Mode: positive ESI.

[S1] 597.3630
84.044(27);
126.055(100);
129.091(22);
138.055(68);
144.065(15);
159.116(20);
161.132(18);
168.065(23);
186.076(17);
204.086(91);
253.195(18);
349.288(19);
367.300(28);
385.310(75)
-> Ion formula probably C32H53O10+. Some main peaks are unassigned, so the spectrum may be mixed. It comes off at 268 s.

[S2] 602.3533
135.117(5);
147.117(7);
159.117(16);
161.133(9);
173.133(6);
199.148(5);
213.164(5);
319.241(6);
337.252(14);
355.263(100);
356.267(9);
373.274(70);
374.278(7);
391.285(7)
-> Ion formula C30H52NO11+; adduct and structure open. Some main peaks are unassigned, so the spectrum may be mixed. It comes off at 261 s.

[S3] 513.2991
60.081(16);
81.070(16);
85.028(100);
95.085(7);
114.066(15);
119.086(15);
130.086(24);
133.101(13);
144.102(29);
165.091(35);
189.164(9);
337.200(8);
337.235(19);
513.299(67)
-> Small ions: 165.091 C10H13O2+, 144.102 C7H14NO2+, 133.101 C10H13+, 130.086 C6H12NO2+, 119.086 C9H11+, 114.066 C4H8N3O+, 95.085 C7H11+, 85.028 C4H5O2+, 81.070 C6H9+, 60.081 C3H10N+. Often a marker: 85.028 (the acylcarnitine marker); isomers are possible. No confident formula. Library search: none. It comes off at 263 s.

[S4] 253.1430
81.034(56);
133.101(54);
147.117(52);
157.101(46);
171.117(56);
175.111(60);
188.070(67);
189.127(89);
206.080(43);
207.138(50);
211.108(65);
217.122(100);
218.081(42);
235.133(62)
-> Neutral losses: H2O to 235.133, 2 H2O to 217.122, CH2O2 to 207.138, CH2O2 + H2O to 189.127. Small ions: 133.101 C10H13+, 81.034 C5H5O+. No confident formula. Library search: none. It comes off at 262 s.

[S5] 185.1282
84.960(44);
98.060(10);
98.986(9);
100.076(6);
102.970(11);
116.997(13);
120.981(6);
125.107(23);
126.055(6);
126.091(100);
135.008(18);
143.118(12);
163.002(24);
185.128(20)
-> Ion C9H17N2O2+, likely [M+H]+ of C9H16N2O2; structure open. Confidence 0.76. It comes off at 267 s.
Chance of each structure for C9H16N2O2 [M+H]+: N-[3-(2-oxopyrrolidin-1-yl)propyl]acetamide, CC(=O)NCCCN1CCCC1=O (46%) | none of these (54%)
Peak assignments: 98.060 C5H8NO+ (loss of C4H9NO) | 100.076 C5H10NO+ (loss of C4H7NO) | 125.107 C7H13N2+ (loss of C2H4O2) | 126.055 C6H8NO2+ (loss of C3H9N) | 126.091 C7H12NO+ (loss of C2H5NO) | 143.118 C7H15N2O+ (loss of C2H2O) | 185.128 C9H17N2O2+ precursor

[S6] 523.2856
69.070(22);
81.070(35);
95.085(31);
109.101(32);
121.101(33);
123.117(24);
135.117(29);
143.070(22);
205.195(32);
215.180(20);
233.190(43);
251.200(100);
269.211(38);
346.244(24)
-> Ion C23H43N2O11+, likely [M+NH4]+ of C23H39NO11; structure open. Confidence 0.76. It comes off at 264 s.
Peak assignments: 69.070 C5H9+ | 81.070 C6H9+ | 95.085 C7H11+ | 109.101 C8H13+ | 121.101 C9H13+ | 123.117 C9H15+ | 135.117 C10H15+ | 143.070 C7H11O3+ | 205.195 C15H25+ | 215.180 C16H23+ | 233.190 C16H25O+ | 251.200 C16H27O2+ | 269.211 C16H29O3+

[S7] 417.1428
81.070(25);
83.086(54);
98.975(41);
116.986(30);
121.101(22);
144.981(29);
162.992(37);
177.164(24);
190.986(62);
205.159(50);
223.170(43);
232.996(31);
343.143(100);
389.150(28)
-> Reads as metal adduct ion. Confidence 0.57. It comes off at 256 s.

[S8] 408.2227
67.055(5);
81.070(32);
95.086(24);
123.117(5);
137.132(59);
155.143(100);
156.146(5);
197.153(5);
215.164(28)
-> Ion C18H34NO9+, likely [M+NH4]+ of C18H30O9; structure open. Confidence 0.82. It comes off at 266 s.
Peak assignments: 67.055 C5H7+ | 81.070 C6H9+ | 95.086 C7H11+ | 123.117 C9H15+ | 137.132 C10H17+ | 155.143 C10H19O+ | 197.153 C12H21O2+ | 215.164 C12H23O3+

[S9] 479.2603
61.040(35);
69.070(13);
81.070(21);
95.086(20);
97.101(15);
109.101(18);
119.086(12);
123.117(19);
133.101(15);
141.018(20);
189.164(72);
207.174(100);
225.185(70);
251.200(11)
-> Small ions: 141.018 C6H5O4+, 133.101 C10H13+, 123.117 C9H15+, 119.086 C9H11+, 109.101 C8H13+, 97.101 C7H13+, 95.086 C7H11+, 81.070 C6H9+, 69.070 C5H9+. Tentative formulas, best first: C24H40NaO8+ (score 0.09, explains 94%). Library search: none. It comes off at 259 s.

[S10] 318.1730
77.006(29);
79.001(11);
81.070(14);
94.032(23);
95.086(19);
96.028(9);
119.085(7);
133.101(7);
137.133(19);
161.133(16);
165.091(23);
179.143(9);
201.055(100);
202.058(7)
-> Ion formula probably C15H28NO4S+. Confidence 0.81. It comes off at 260 s.
Peak assignments: 77.006 C2H5OS+ | 81.070 C6H9+ | 94.032 C2H8NOS+ | 95.086 C7H11+ | 119.085 C9H11+ | 133.101 C10H13+ | 137.133 C10H17+ | 161.133 C12H17+ | 165.091 C10H13O2+ | 179.143 C12H19O+

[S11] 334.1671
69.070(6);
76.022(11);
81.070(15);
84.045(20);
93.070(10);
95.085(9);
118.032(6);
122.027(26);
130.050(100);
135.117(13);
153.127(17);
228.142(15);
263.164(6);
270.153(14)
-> Ion formula probably C15H28NO5S+. Confidence 0.63. It comes off at 259 s.
Peak assignments: 69.070 C5H9+ | 76.022 C2H6NS+ | 81.070 C6H9+ | 84.045 C4H6NO+ | 93.070 C7H9+ | 95.085 C7H11+ | 118.032 C4H8NOS+ | 122.027 C3H8NO2S+ | 130.050 C5H8NO3+ | 135.117 C10H15+ | 153.127 C10H17O+ | 228.142 C12H22NOS+ | 270.153 C14H24NO2S+ (loss of CH2O2 + H2O)

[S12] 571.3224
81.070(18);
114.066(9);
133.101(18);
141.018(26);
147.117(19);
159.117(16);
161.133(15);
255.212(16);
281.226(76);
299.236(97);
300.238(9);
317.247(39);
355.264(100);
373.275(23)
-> Small ions: 161.133 C12H17+, 159.117 C12H15+, 147.117 C11H15+, 141.018 C6H5O4+, 133.101 C10H13+, 114.066 C4H8N3O+, 81.070 C6H9+. No confident formula. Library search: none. It comes off at 262 s.

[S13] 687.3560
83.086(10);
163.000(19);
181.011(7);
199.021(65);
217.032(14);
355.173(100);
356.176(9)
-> Ion formula probably C32H56NaO14+. Likely class: Organooxygen compounds. Confidence 0.86. It comes off at 254 s.
Peak assignments: 83.086 C6H11+ | 163.000 C6H4NaO4+ | 181.011 C6H6NaO5+ | 199.021 C6H8NaO6+ | 217.032 C6H10NaO7+ | 355.173 C16H28NaO7+

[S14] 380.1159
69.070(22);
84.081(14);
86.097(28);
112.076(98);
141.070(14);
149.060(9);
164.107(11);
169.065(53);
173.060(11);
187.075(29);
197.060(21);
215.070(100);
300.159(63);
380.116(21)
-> Ion C18H22NO6S+, likely [M+H]+ of C18H21NO6S; structure open. Confidence 0.72. It comes off at 257 s.
Chance of each structure for C18H21NO6S [M+H]+: O=C(C=CC=CC=Cc1ccc(OS(=O)(=O)O)c(O)c1)N1CCCCC1 (in silico) (5%) | O=C(C=CC=CC=Cc1ccc(O)c(OS(=O)(=O)O)c1)N1CCCCC1 (in silico) (5%) | none of these (90%)
Peak assignments: 69.070 C5H9+ | 84.081 C5H10N+ | 86.097 C5H12N+ | 112.076 C6H10NO+ | 141.070 C11H9+ | 149.060 C9H9O2+ | 164.107 C10H14NO+ | 169.065 C12H9O+ | 173.060 C11H9O2+ | 187.075 C12H11O2+ | 197.060 C13H9O2+ | 215.070 C13H11O3+ | 300.159 C18H22NO3+ (loss of SO3) | 380.116 C18H22NO6S+ precursor

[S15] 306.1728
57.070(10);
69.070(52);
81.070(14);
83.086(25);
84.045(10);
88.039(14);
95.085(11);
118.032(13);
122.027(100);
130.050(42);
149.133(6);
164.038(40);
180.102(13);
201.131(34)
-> Tentative formulas, best first: C14H28NO4S+ (score 0.85, explains 96%). Top candidate: [M+H]+ of C14H27NO4S. If C14H28NO4S+: assigned ions: 201.131 C11H21OS+, 164.038 C5H10NO3S+, 149.133 C11H17+, 130.050 C5H8NO3+, 122.027 C3H8NO2S+, 118.032 C4H8NOS+, 95.085 C7H11+, 88.039 C3H6NO2+, 84.045 C4H6NO+, 83.086 C6H11+, 81.070 C6H9+, 69.070 C5H9+, 57.070 C4H9+. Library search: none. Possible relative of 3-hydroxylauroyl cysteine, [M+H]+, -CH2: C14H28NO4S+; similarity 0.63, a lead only. It comes off at 259 s.

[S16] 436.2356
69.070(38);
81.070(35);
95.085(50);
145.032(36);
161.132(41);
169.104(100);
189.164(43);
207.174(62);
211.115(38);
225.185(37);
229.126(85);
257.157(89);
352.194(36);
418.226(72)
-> Neutral losses: H2O to 418.226. Tentative formulas, best first: C20H38NO7S+ (score 0.89, explains 100%). Top candidate: [M+H]+ of C20H37NO7S. If C20H38NO7S+: assigned ions: 418.226 C20H36NO6S+, 352.194 C19H30NO3S+, 257.157 C14H25O2S+, 229.126 C12H21O2S+, 225.185 C14H25O2+, 211.115 C12H19OS+, 207.174 C14H23O+, 189.164 C14H21+, 169.104 C10H17S+, 161.132 C12H17+, 145.032 C6H9O2S+, 95.085 C7H11+, 81.070 C6H9+, 69.070 C5H9+. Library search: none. It comes off at 258 s.

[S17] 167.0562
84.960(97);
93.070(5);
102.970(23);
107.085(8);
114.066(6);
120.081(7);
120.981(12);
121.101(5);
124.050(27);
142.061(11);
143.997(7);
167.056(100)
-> Ion C6H7N4O2+, likely [M+H]+ of C6H6N4O2; structure open. Some main peaks are unassigned, so the spectrum may be mixed. It comes off at 266 s.

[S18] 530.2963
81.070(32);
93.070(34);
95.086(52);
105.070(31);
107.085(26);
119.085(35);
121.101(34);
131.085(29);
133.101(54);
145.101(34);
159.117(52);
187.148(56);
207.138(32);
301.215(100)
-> Ion formula probably C26H44NO10+. Confidence 0.59. It comes off at 255 s.
Peak assignments: 81.070 C6H9+ | 93.070 C7H9+ | 95.086 C7H11+ | 105.070 C8H9+ | 107.085 C8H11+ | 119.085 C9H11+ | 121.101 C9H13+ | 131.085 C10H11+ | 133.101 C10H13+ | 145.101 C11H13+ | 159.117 C12H15+ | 187.148 C14H19+ | 207.138 C13H19O2+ | 301.215 C20H29O2+

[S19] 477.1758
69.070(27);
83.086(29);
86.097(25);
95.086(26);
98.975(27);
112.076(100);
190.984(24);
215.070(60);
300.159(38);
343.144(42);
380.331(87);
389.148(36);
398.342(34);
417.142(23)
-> Small ions: 112.076 C6H10NO+, 95.086 C7H11+, 86.097 C5H12N+, 83.086 C6H11+, 69.070 C5H9+. Often a marker: 86.097 (leucine or isoleucine immonium); isomers are possible. No confident formula. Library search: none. It comes off at 253 s.

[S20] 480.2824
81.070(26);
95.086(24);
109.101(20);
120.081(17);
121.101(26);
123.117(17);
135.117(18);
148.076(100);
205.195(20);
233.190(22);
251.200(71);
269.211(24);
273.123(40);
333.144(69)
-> Small ions: 135.117 C10H15+, 123.117 C9H15+, 121.101 C9H13+, 120.081 C8H10N+, 109.101 C8H13+, 95.086 C7H11+, 81.070 C6H9+. Often a marker: 120.081 (phenylalanine immonium); isomers are possible. No confident formula. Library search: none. It comes off at 260 s.

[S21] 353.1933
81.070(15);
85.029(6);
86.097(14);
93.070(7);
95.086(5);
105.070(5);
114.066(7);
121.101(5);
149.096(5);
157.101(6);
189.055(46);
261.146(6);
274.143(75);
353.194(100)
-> Small ions: 157.101 C12H13+, 149.096 C10H13O+, 121.101 C9H13+, 114.066 C4H8N3O+, 95.086 C7H11+, 93.070 C7H9+, 86.097 C5H12N+, 85.029 C4H5O2+, 81.070 C6H9+. Often a marker: 86.097 (leucine or isoleucine immonium); isomers are possible. No confident formula. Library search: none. It comes off at 259 s.

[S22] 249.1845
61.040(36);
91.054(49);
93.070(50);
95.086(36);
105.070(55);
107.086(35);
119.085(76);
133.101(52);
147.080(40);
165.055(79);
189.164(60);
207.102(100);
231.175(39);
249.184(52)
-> Ion formula C16H25O2+; adduct and structure open. Confidence 1.00. It comes off at 267 s.
Peak assignments: 91.054 C7H7+ | 93.070 C7H9+ | 95.086 C7H11+ | 105.070 C8H9+ | 107.086 C8H11+ | 119.085 C9H11+ | 133.101 C10H13+ | 147.080 C10H11O+ | 189.164 C14H21+ (loss of C2H4O2) | 231.175 C16H23O+ (loss of H2O) | 249.184 C16H25O2+ precursor

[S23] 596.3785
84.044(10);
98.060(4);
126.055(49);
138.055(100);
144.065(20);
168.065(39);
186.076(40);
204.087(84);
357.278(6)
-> [M+H]+ of C32H53NO9; a weak lead is CC(=O)NC1C(OC2CC3C4CCC(C(C)CCC(=O)O)C4(C)CCC3C3(C)CCC(O)CC23)OC(CO)C(O)C1O or something close to it. Likely class: Steroids and steroid derivatives. Confidence 0.52. It comes off at 265 s.
Chance of each structure for C32H53NO9 [M+H]+: CC(=O)NC1C(OC2CC3C4CCC(C(C)CCC(=O)O)C4(C)CCC3C3(C)CCC(O)CC23)OC(CO)C(O)C1O (11%) | CC(=O)NC1C(OC2CCC3(C)C(C2)CC(O)C2C3CCC3(C)C(C(C)CCC(=O)O)CCC23)OC(CO)C(O)C1O (8%) | CC(=O)NC1C(OC2CC3CC(O)CCC3(C)C3CCC4(C)C(C(C)CCC(=O)O)CCC4C23)OC(CO)C(O)C1O (5%) | CC(=O)NC1C(OC2CCC3(C)C(CCC4C3CC(O)C3(C)C(C(C)CCC(=O)O)CCC43)C2)OC(CO)C(O)C1O (5%) | CC(=O)NC1C(OC2CCC3(C)C(C2)C(O)CC2C4CCC(C(C)CCC(=O)O)C4(C)CCC23)OC(CO)C(O)C1O (4%) | none of these (67%)
Peak assignments: 84.044 C4H6NO+ | 98.060 C5H8NO+ | 126.055 C6H8NO2+ | 138.055 C7H8NO2+ | 144.065 C6H10NO3+ | 168.065 C8H10NO3+ | 186.076 C8H12NO4+ | 204.087 C8H14NO5+ | 357.278 C24H37O2+

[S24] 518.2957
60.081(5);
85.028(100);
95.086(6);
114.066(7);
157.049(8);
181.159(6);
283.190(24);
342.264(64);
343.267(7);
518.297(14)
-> Neutral losses: C6H8O6 to 342.264. Small ions: 157.049 C7H9O4+, 114.066 C4H8N3O+, 95.086 C7H11+, 85.028 C4H5O2+, 60.081 C3H10N+. Often a marker: 85.028 (the acylcarnitine marker); isomers are possible. No confident formula. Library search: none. It comes off at 266 s.

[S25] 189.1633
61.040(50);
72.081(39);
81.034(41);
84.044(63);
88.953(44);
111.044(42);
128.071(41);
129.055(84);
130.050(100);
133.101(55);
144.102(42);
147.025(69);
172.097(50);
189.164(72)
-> Ion formula C14H21+; adduct and structure open. Possibly formed in the source. Some main peaks are unassigned, so the spectrum may be mixed. It comes off at 266 s.

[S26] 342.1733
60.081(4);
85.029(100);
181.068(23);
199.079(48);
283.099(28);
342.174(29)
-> Ion formula C17H28NO4S+; adduct and structure open. This scan alone may not settle the call. Confidence 0.91. It comes off at 260 s.
Peak assignments: 60.081 C3H10N+ | 85.029 C4H5O2+ | 181.068 C10H13OS+ | 199.079 C10H15O2S+ | 283.099 C14H19O4S+ (loss of C3H9N) | 342.174 C17H28NO4S+ precursor

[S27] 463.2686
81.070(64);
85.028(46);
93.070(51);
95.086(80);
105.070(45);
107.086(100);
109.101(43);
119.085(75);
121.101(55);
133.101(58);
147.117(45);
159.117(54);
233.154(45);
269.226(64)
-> Ion formula probably C26H39O7+. Confidence 0.59. It comes off at 257 s.
Peak assignments: 81.070 C6H9+ | 85.028 C4H5O2+ | 93.070 C7H9+ | 95.086 C7H11+ | 105.070 C8H9+ | 107.086 C8H11+ | 109.101 C8H13+ | 119.085 C9H11+ | 121.101 C9H13+ | 133.101 C10H13+ | 147.117 C11H15+ | 159.117 C12H15+ | 233.154 C15H21O2+ | 269.226 C20H29+

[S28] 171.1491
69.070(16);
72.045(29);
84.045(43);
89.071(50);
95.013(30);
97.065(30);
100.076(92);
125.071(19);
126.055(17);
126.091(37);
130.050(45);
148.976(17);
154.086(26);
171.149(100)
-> Ion C9H19N2O+, likely [M+H]+ of C9H18N2O; structure open. Confidence 0.89. It comes off at 260 s.
Chance of each structure for C9H18N2O [M+H]+: 3-Cyclohexyl-1,1-dimethylurea, CN(C)C(=O)NC1CCCCC1 (12%) | none of these (88%)
Peak assignments: 69.070 C5H9+ | 72.045 C3H6NO+ (loss of C6H13N) | 84.045 C4H6NO+ (loss of C5H13N) | 89.071 C3H9N2O+ (loss of C6H10) | 97.065 C6H9O+ (loss of C3H10N2) | 100.076 C5H10NO+ (loss of C4H9N) | 126.091 C7H12NO+ (loss of C2H7N) | 171.149 C9H19N2O+ precursor

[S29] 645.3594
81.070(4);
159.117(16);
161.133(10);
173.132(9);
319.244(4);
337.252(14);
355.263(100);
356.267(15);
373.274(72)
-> Small ions: 173.132 C13H17+, 161.133 C12H17+, 159.117 C12H15+. Tentative formulas, best first: C34H54NaO10+ (score 0.19, explains 94%). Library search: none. It comes off at 262 s.

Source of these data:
Source: Homo sapiens
Acquired on: Q Exactive
Method: C18 RP-UHPLC, positive mode, Q Exactive
Clinical group: type 1 diabetes, overweight
Material: urine
Data set: IIN - Seed Urine Data
